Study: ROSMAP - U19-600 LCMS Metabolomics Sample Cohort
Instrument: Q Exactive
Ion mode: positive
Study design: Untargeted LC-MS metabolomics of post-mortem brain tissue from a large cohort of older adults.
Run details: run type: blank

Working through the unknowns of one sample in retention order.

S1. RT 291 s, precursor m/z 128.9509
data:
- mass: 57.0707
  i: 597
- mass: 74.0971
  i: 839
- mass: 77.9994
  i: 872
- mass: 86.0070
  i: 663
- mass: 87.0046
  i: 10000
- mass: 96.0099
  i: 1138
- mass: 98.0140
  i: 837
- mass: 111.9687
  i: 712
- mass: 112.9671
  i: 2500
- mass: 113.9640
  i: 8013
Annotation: Not annotated.

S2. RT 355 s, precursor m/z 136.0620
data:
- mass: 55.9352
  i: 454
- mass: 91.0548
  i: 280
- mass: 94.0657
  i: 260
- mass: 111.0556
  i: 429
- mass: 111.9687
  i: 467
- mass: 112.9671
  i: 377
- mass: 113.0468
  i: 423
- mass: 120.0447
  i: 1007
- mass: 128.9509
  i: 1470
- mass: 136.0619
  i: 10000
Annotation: Ion formula probably C5H6N5+. This spectrum alone may not be enough to confirm it.

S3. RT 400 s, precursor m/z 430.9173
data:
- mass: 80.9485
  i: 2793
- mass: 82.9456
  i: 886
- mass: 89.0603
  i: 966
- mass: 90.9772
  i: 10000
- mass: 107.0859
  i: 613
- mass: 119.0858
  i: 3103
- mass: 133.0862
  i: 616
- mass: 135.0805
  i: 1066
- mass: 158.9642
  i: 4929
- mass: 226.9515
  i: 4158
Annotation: Probably not a sample metabolite as such: salt cluster ion, C6H6O12Na7+. Estimated probability 0.84.

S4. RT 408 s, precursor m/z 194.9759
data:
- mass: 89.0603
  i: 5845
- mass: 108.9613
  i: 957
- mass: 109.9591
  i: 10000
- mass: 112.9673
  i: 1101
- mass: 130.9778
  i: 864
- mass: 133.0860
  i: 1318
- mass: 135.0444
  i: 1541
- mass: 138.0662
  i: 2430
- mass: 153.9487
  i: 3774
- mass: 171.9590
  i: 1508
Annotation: Reads as inorganic or metal-containing ion. Estimated probability 0.80.

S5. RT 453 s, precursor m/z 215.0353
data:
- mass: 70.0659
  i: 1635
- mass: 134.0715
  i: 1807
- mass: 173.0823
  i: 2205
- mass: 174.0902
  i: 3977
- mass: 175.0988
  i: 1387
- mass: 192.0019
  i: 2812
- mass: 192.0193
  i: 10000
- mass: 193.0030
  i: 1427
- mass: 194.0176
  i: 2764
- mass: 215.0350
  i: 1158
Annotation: No annotation.

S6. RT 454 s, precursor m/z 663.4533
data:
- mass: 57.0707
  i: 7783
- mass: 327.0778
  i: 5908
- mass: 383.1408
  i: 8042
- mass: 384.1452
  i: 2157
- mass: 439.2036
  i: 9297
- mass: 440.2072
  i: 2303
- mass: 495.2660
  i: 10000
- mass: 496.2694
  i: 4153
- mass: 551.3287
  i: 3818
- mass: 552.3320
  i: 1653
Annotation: Likely Tris(2,4-di-tert-butylphenyl)phosphate, CC(C)(C)c1ccc(OP(=O)(Oc2ccc(C(C)(C)C)cc2C(C)(C)C)Oc2ccc(C(C)(C)C)cc2C(C)(C)C)c(C(C)(C)C)c1 (C42H63O4P, [M+H]+). Likely class: Organic phosphoric acids and derivatives. Estimated probability 0.83.
Peaks: 57.0707 C4H9+ (*C(C)(C)C); 327.0778 C18H16O4P+; 383.1408 C22H24O4P+; 439.2036 C26H32O4P+; 495.2660 C30H40O4P+; 551.3287 C34H48O4P+
Chance of each structure for C42H63O4P [M+H]+: 83% Tris(2,4-di-tert-butylphenyl)phosphate, CC(C)(C)c1ccc(OP(=O)(Oc2ccc(C(C)(C)C)cc2C(C)(C)C)Oc2ccc(C(C)(C)C)cc2C(C)(C)C)c(C(C)(C)C)c1; 17% other

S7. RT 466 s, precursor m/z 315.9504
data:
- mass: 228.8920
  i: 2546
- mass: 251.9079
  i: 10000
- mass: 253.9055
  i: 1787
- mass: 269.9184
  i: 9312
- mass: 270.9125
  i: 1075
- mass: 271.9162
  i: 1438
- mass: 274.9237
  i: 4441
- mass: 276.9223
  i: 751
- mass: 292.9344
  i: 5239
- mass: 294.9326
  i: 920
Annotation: Reads as inorganic or metal-containing ion. Estimated probability 0.80.

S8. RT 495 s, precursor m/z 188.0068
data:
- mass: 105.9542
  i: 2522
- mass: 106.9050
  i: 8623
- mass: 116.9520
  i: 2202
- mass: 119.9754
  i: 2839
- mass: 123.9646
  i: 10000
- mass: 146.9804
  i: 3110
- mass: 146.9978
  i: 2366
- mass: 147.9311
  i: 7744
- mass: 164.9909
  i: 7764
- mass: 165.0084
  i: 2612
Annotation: Reads as inorganic or metal-containing ion. Estimated probability 0.65.

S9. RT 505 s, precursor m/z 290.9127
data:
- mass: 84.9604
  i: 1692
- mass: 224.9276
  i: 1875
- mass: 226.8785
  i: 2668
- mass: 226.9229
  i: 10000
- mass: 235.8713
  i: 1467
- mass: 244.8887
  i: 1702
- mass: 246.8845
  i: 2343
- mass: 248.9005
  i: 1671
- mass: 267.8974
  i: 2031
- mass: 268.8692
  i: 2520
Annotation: Reads as inorganic or metal-containing ion. Estimated probability 0.65.

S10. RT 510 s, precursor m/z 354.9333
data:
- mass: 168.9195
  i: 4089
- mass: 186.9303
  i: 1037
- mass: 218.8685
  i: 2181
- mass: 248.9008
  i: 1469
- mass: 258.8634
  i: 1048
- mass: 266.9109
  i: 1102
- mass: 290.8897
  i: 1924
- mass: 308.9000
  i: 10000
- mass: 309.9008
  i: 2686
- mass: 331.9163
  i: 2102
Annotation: Reads as inorganic or metal-containing ion. Estimated probability 0.80.

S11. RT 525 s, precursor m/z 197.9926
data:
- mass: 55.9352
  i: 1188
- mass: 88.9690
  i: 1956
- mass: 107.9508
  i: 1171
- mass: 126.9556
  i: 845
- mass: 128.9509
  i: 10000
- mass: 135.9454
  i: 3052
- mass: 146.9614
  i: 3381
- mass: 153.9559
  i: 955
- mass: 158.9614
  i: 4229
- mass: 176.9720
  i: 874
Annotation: Reads as inorganic or metal-containing ion. Estimated probability 0.80.

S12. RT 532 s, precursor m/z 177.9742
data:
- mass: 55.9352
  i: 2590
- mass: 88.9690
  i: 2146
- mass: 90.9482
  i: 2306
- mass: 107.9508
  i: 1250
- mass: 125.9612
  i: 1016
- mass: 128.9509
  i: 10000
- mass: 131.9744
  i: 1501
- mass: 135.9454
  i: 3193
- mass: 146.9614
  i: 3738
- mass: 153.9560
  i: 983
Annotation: Reads as inorganic or metal-containing ion. Estimated probability 0.80.

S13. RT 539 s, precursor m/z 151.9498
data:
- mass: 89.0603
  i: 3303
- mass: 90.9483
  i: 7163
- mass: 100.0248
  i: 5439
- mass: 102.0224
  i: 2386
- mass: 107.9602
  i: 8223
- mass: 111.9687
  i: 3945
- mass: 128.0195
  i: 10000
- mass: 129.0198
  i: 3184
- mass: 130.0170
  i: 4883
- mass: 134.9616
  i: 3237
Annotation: Neutral losses: CO2 to 107.9602.

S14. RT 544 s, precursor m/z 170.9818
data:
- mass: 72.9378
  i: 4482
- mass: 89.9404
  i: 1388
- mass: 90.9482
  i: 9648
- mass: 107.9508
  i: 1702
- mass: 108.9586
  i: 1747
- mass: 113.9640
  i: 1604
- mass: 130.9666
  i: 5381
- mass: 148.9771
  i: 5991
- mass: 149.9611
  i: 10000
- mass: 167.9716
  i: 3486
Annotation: Reads as inorganic or metal-containing ion. Estimated probability 0.80.
